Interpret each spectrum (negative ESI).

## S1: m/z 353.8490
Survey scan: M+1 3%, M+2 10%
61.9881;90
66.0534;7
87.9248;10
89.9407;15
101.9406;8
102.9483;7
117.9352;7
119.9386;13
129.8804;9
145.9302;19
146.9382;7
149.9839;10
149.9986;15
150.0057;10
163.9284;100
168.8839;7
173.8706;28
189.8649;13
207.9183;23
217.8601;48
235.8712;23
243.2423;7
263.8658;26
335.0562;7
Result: Reads as inorganic or metal-containing ion. Retention 0.1 min. Energy setting: 35.

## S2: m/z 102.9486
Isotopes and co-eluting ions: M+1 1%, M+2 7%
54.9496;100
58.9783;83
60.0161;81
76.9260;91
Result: Reads as inorganic or metal-containing ion. Retention 0.2 min. Energy setting: 35.

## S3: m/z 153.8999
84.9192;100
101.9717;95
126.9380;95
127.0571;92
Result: Reads as inorganic or metal-containing ion. Retention 0.2 min. Energy setting: 35.

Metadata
Source: Vibrio cholerae
Instrument: Thermo Fusion Orbitrap
Method: rp neg
Material: bacterial cells
Strain: N16961 background
This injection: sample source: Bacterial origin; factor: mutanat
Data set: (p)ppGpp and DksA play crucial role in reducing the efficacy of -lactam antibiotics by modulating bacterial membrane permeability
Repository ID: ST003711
